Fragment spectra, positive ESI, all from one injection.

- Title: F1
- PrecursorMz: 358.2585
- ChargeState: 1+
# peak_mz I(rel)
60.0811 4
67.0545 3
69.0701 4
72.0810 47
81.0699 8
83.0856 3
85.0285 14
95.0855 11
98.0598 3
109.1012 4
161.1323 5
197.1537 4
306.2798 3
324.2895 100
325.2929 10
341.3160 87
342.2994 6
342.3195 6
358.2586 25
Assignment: Ion formula probably C19H36NO5+. Much of the strong signal is not assigned to this ion. RT = 4.0 min

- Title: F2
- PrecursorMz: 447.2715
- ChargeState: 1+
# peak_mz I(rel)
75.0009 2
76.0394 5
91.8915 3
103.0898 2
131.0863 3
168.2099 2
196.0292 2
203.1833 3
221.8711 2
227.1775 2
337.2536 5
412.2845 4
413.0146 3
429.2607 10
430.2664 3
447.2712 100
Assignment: Ion formula probably C24H40NaO6+. RT = 4.0 min

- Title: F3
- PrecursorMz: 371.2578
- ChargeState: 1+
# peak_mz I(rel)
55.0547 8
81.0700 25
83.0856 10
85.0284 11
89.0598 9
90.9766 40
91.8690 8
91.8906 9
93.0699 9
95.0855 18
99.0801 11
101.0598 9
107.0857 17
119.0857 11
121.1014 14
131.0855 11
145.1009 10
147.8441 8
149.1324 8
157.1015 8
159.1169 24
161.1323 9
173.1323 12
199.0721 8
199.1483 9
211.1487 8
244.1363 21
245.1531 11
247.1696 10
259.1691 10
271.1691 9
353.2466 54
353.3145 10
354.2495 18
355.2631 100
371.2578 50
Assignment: Likely formula C24H38O5 ([M+H-2H2O]+, ion C24H35O3+). RT = 4.0 min.
Peaks:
- 371.2578: precursor
- 353.2466: C24H33O2+ (loss of H2O)
- 271.1691: C18H23O2+
- 259.1691: C17H23O2+
- 247.1696: C16H23O2+
- 245.1531: C16H21O2+
- 211.1487: C16H19+
- 199.1483: C15H19+
- 173.1323: C13H17+
- 161.1323: C12H17+
- 159.1169: C12H15+
- 157.1015: C12H13+
- 149.1324: C11H17+
- 145.1009: C11H13+
- 131.0855: C10H11+
- 121.1014: C9H13+
- 119.0857: C9H11+
- 107.0857: C8H11+
- 101.0598: C5H9O2+
- 99.0801: C6H11O+
- 95.0855: C7H11+
- 93.0699: C7H9+
- 85.0284: C4H5O2+
- 83.0856: C6H11+
- 81.0700: C6H9+
- 55.0547: C4H7+
Ranked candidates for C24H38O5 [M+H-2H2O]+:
- CC(CCC(=O)O)C1CCC2C3C(O)CC4CC(O)CCC4(C)C3C=C(O)C12C: 0.17
- other: 0.83

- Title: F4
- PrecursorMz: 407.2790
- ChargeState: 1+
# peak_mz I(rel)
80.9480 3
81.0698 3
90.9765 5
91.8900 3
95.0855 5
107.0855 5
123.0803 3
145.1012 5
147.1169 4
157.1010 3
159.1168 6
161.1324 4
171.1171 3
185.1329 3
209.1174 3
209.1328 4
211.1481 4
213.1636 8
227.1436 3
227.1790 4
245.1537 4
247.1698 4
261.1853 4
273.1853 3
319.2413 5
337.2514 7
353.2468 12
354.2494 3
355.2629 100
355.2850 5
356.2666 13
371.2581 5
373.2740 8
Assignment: Ion formula C24H39O5+; adduct and structure open. RT = 4.0 min

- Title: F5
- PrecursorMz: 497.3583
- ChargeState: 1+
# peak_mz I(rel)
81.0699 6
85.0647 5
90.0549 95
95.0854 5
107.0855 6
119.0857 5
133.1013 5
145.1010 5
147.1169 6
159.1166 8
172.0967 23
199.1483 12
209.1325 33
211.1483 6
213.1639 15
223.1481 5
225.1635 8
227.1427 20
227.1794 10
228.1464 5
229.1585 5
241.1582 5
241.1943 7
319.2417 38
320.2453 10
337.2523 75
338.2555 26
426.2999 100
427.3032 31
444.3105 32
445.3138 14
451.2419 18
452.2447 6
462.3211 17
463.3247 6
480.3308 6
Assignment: [M+NH4]+ of C27H45NO6; probably Ala-CA, CC(NC(=O)CCC(C)C1CCC2C3C(O)CC4CC(O)CCC4(C)C3CC(O)C12C)C(=O)O or a near isomer. RT = 4.0 min.
Peaks:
- 480.3308: C27H46NO6+ (loss of NH3)
- 462.3211: C27H44NO5+ (loss of H2O + NH3)
- 444.3105: C27H42NO4+ (loss of 2 H2O + NH3)
- 426.2999: C27H40NO3+ (loss of H9NO3)
- 337.2523: C24H33O+
- 319.2417: C24H31+
- 241.1943: C18H25+
- 241.1582: C17H21O+
- 229.1585: C16H21O+
- 227.1794: C17H23+
- 227.1427: C16H19O+
- 225.1635: C17H21+
- 223.1481: C17H19+
- 213.1639: C16H21+
- 211.1483: C16H19+
- 209.1325: C16H17+
- 199.1483: C15H19+
- 172.0967: C8H14NO3+
- 159.1166: C12H15+
- 147.1169: C11H15+
- 145.1010: C11H13+
- 133.1013: C10H13+
- 119.0857: C9H11+
- 107.0855: C8H11+
- 95.0854: C7H11+
- 90.0549: C3H8NO2+
- 85.0647: C5H9O+
- 81.0699: C6H9+

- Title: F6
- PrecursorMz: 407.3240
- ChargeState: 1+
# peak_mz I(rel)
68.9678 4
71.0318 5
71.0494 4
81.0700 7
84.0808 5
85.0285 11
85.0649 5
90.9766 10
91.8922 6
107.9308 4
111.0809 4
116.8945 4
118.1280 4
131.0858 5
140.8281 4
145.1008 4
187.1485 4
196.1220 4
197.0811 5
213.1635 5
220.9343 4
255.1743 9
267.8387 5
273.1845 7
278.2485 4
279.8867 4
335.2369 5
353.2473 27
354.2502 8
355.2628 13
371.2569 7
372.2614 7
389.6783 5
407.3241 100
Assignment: Ion formula C22H44N2NaO3+; adduct and structure open. This ion alone may not settle the call. RT = 4.2 min

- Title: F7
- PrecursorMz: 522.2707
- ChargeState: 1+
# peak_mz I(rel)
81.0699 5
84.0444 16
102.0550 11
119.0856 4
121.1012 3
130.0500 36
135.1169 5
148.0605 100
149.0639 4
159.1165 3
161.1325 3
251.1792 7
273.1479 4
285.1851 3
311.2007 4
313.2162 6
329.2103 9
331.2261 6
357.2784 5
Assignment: Low-mass fragments fit 148.0605 C5H10NO4+, 130.0500 C5H8NO3+, 102.0550 C4H8NO2+, 84.0444 C4H6NO+. Often a marker: 84.0444 (glutamate or glutamine fragment); isomers are possible. Candidate ion formulas, none certain: C27H40NO9+ 0.29. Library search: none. RT = 4.2 min

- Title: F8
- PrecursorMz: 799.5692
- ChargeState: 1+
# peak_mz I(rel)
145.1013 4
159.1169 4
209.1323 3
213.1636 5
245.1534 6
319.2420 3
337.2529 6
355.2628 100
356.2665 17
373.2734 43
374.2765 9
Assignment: Ion formula probably C48H79O9+. This ion alone may not settle the call. RT = 4.3 min.
Peaks:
- 373.2734: C24H37O3+
- 355.2628: C24H35O2+
- 337.2529: C24H33O+
- 245.1534: C16H21O2+
- 213.1636: C16H21+
- 159.1169: C12H15+

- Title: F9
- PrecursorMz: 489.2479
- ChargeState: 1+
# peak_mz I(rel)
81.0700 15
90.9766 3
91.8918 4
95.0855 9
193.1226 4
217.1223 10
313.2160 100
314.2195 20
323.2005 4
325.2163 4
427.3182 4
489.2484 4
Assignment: Ion formula probably C27H37O8+. RT = 4.5 min.
Peaks:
- 489.2484: precursor
- 313.2160: C21H29O2+
- 217.1223: C14H17O2+
- 193.1226: C12H17O2+
- 95.0855: C7H11+
- 81.0700: C6H9+

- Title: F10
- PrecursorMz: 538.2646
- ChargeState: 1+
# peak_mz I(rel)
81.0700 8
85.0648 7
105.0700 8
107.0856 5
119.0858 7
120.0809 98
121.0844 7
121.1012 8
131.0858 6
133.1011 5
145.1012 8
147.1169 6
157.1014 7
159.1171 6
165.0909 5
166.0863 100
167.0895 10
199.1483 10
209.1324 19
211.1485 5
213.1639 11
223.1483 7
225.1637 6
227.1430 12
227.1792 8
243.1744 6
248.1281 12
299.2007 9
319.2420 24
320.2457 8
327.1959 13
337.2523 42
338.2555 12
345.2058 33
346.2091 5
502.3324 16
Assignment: Ion formula probably C27H40NO10+. RT = 4.6 min.
Peaks:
- 345.2058: C21H29O4+
- 337.2523: C24H33O+
- 327.1959: C21H27O3+
- 319.2420: C24H31+
- 299.2007: C20H27O2+
- 248.1281: C14H18NO3+
- 243.1744: C17H23O+
- 227.1792: C17H23+
- 227.1430: C16H19O+
- 225.1637: C17H21+
- 223.1483: C17H19+
- 213.1639: C16H21+
- 211.1485: C16H19+
- 209.1324: C16H17+
- 199.1483: C15H19+
- 166.0863: C9H12NO2+
- 165.0909: C10H13O2+
- 159.1171: C12H15+
- 157.1014: C12H13+
- 147.1169: C11H15+
- 145.1012: C11H13+
- 133.1011: C10H13+
- 131.0858: C10H11+
- 121.1012: C9H13+
- 120.0809: C8H10N+
- 119.0858: C9H11+
- 107.0856: C8H11+
- 105.0700: C8H9+
- 85.0648: C5H9O+
- 81.0700: C6H9+

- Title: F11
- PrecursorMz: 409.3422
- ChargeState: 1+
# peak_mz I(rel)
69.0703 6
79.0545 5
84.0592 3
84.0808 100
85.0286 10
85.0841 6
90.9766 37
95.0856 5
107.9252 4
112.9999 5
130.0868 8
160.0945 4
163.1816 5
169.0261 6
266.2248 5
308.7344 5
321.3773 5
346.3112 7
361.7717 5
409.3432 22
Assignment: Probably FA 18:2 amide of lysine, C24H44N2O3, as [M+H]+. RT = 5.0 min.
Peaks:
- 409.3432: precursor
- 346.3112: C23H40NO+ (loss of CH5NO2)
- 130.0868: C6H12NO2+
- 95.0856: C7H11+
- 85.0286: C4H5O2+
- 84.0808: C5H10N+
- 79.0545: C6H7+
- 69.0703: C5H9+

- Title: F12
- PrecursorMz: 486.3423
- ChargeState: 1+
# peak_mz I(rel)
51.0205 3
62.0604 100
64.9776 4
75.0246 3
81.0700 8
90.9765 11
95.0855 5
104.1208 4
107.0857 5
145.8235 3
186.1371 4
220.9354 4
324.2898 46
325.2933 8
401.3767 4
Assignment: Ion formula probably C26H48NO7+. RT = 5.1 min.
Peaks:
- 324.2898: C20H38NO2+
- 107.0857: C8H11+
- 95.0855: C7H11+
- 81.0700: C6H9+
- 62.0604: C2H8NO+
Ranked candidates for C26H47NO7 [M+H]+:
- [(2S,3S,4R)-2-acetamido-3,4-diacetyloxyoctadecyl] acetate, CCCCCCCCCCCCCCC(OC(C)=O)C(OC(C)=O)C(COC(C)=O)NC(C)=O: 0.36
- other: 0.64

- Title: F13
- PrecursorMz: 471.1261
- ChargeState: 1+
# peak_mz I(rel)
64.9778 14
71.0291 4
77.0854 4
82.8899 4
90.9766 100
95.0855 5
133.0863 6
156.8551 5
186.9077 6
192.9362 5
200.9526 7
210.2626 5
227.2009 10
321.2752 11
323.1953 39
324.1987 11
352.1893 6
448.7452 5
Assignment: Low-mass fragments fit 133.0863 C6H13O3+, 95.0855 C7H11+. Formula: undetermined. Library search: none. RT = 6.4 min

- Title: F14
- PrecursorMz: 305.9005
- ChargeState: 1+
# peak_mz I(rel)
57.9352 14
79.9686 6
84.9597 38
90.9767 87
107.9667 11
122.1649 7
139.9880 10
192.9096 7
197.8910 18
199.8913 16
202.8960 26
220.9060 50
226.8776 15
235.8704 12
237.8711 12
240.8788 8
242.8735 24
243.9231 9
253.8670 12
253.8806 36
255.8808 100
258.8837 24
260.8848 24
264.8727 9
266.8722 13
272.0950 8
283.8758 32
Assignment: Reads as inorganic or metal-containing ion. RT = 8.4 min

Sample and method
Organism or sample type: Homo sapiens
MS platform: Q Exactive
Preparation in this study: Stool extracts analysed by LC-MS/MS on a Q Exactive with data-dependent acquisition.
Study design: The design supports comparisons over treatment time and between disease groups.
Run details: time: week 0; clinical group: inflammatory bowel disease; material: feces
Dataset: Untargeted Metabolomics Samples UCSD
Keywords: untargeted metabolomics, LCMS
